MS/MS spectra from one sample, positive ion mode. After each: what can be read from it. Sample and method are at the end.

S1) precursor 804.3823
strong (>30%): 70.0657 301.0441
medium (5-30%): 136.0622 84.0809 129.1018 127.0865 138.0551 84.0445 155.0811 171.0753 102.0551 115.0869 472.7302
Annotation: Fragments with one fitting formula: 138.0551 C7H8NO2+, 115.0869 C5H11N2O+, 102.0551 C4H8NO2+, 84.0809 C5H10N+, 84.0445 C4H6NO+, 70.0657 C4H8N+. Often a marker: 84.0809 (lysine or pipecolate immonium), 70.0657 (proline immonium); isomers are possible. No confident formula. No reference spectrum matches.

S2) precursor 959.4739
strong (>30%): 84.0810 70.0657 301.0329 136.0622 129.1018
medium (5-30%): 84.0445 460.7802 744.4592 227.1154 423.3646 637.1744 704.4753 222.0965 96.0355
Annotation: Fragments with one fitting formula: 84.0810 C5H10N+, 84.0445 C4H6NO+, 70.0657 C4H8N+. Often a marker: 84.0810 (lysine or pipecolate immonium), 84.0445 (glutamate or glutamine fragment), 70.0657 (proline immonium); isomers are possible. No confident formula. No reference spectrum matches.

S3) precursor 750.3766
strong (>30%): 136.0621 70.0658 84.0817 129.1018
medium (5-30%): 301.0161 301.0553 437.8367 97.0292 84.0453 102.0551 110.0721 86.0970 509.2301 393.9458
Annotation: Fragments with one fitting formula: 102.0551 C4H8NO2+, 97.0292 C5H5O2+, 86.0970 C5H12N+, 70.0658 C4H8N+. Often a marker: 86.0970 (leucine or isoleucine immonium), 70.0658 (proline immonium); isomers are possible. No confident formula. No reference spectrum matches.

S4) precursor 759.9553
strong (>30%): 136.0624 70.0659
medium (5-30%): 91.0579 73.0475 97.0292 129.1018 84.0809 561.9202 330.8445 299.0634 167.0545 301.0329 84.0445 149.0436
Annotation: Fragments with one fitting formula: 97.0292 C5H5O2+, 84.0809 C5H10N+, 84.0445 C4H6NO+, 70.0659 C4H8N+. Often a marker: 70.0659 (proline immonium); isomers are possible. No confident formula. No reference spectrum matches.

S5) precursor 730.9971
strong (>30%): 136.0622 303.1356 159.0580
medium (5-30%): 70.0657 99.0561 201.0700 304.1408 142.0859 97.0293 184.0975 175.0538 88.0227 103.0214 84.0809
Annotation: Fragments with one fitting formula: 99.0561 C4H7N2O+, 97.0293 C5H5O2+, 84.0809 C5H10N+, 70.0657 C4H8N+. Often a marker: 70.0657 (proline immonium); isomers are possible. No confident formula. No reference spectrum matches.

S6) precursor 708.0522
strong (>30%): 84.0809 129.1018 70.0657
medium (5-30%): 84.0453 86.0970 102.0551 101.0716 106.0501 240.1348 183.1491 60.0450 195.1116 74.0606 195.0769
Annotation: Fragments with one fitting formula: 106.0501 C3H8NO3+, 102.0551 C4H8NO2+, 101.0716 C4H9N2O+, 86.0970 C5H12N+, 84.0809 C5H10N+, 74.0606 C3H8NO+, 70.0657 C4H8N+, 60.0450 C2H6NO+. Often a marker: 84.0809 (lysine or pipecolate immonium), 70.0657 (proline immonium); isomers are possible. No confident formula. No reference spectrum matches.

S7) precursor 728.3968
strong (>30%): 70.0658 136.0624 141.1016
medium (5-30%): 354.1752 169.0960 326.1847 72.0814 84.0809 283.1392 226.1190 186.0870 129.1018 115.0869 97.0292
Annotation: Fragments with one fitting formula: 115.0869 C5H11N2O+, 97.0292 C5H5O2+, 84.0809 C5H10N+, 72.0814 C4H10N+, 70.0658 C4H8N+. Often a marker: 84.0809 (lysine or pipecolate immonium), 70.0658 (proline immonium); isomers are possible. No confident formula. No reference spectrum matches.

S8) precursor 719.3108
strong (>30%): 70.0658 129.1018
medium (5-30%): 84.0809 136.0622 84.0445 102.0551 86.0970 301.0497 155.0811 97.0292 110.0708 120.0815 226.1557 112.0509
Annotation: Fragments with one fitting formula: 110.0708 C5H8N3+, 102.0551 C4H8NO2+, 97.0292 C5H5O2+, 86.0970 C5H12N+, 84.0809 C5H10N+, 84.0445 C4H6NO+, 70.0658 C4H8N+. Often a marker: 84.0809 (lysine or pipecolate immonium), 70.0658 (proline immonium); isomers are possible. No confident formula. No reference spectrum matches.

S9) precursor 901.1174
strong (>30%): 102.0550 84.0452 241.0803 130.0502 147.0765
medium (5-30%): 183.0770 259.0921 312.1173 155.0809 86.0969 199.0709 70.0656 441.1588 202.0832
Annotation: Fragments with one fitting formula: 147.0765 C5H11N2O3+, 130.0502 C5H8NO3+, 102.0550 C4H8NO2+, 86.0969 C5H12N+, 84.0452 C4H6NO+, 70.0656 C4H8N+. Often a marker: 86.0969 (leucine or isoleucine immonium), 84.0452 (glutamate or glutamine fragment); isomers are possible. No confident formula. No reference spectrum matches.

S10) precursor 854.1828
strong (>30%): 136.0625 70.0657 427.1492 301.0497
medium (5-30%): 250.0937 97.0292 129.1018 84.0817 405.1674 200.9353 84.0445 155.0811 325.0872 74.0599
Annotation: Fragments with one fitting formula: 97.0292 C5H5O2+, 84.0445 C4H6NO+, 74.0599 C3H8NO+, 70.0657 C4H8N+. Often a marker: 84.0445 (glutamate or glutamine fragment), 70.0657 (proline immonium); isomers are possible. No confident formula. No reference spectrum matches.

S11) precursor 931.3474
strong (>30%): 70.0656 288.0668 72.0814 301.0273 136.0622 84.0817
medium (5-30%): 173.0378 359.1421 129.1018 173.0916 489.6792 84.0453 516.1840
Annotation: Fragments with one fitting formula: 173.0916 C7H13N2O3+, 72.0814 C4H10N+, 70.0656 C4H8N+. Often a marker: 70.0656 (proline immonium); isomers are possible. No confident formula. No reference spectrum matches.

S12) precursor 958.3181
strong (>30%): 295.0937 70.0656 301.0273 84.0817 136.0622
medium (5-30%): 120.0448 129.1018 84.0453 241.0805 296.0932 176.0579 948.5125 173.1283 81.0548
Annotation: Tentatively Pentaglutamyl folate, Nc1nc(=O)c2nc(CNc3ccc(C(=O)NC(CCC(=O)NC(CCC(=O)NC(CCC(=O)NC(CCC(=O)NC(CCC(=O)O)C(=O)O)C(=O)O)C(=O)O)C(=O)O)C(=O)O)cc3)cnc2[nH]1 (C39H47N11O18, [M+H]+). Class: Carboxylic acids and derivatives.
Structure candidates for C39H47N11O18 [M+H]+, most likely first: 66% Pentaglutamyl folate, Nc1nc(=O)c2nc(CNc3ccc(C(=O)NC(CCC(=O)NC(CCC(=O)NC(CCC(=O)NC(CCC(=O)NC(CCC(=O)O)C(=O)O)C(=O)O)C(=O)O)C(=O)O)C(=O)O)cc3)cnc2[nH]1 | 34% other
Peak formulas, by exact mass: m/z 176.0579 C9H8N2O2+• | m/z 173.1283 C8H17N2O2+ | m/z 136.0622 C5H6N5+ | m/z 120.0448 C7H6NO+ | m/z 84.0817 C5H10N+ | m/z 84.0453 C4H6NO+ | m/z 70.0656 C4H8N+

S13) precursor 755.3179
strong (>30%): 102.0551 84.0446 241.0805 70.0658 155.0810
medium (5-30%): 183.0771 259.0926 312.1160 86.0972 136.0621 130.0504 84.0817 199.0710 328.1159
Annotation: Fragments with one fitting formula: 130.0504 C5H8NO3+, 102.0551 C4H8NO2+, 86.0972 C5H12N+, 84.0446 C4H6NO+, 70.0658 C4H8N+. Often a marker: 86.0972 (leucine or isoleucine immonium), 84.0446 (glutamate or glutamine fragment), 70.0658 (proline immonium); isomers are possible. No confident formula. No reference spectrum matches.

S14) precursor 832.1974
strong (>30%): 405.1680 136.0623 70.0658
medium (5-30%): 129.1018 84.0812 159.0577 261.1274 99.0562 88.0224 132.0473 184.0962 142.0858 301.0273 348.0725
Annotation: Fragments with one fitting formula: 99.0562 C4H7N2O+, 84.0812 C5H10N+, 70.0658 C4H8N+. Often a marker: 84.0812 (lysine or pipecolate immonium), 70.0658 (proline immonium); isomers are possible. No confident formula. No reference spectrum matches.

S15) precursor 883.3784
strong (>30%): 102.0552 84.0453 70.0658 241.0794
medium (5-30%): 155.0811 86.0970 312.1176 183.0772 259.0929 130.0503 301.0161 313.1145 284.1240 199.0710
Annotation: Fragments with one fitting formula: 130.0503 C5H8NO3+, 102.0552 C4H8NO2+, 86.0970 C5H12N+, 70.0658 C4H8N+. Often a marker: 86.0970 (leucine or isoleucine immonium), 70.0658 (proline immonium); isomers are possible. No confident formula. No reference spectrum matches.

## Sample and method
Source given for the study: Rattus norvegicus
Mass spectrometer: Thermo Q Exactive HF-X Orbitrap
Method: positive ion mode, reversed phase HSS T3
Run details: chromatography: Reversed phase; ACQUITY UPLC HSS T3 (100 x 2.1mm,1.8um); material: Rat H9C2 cell line
Study: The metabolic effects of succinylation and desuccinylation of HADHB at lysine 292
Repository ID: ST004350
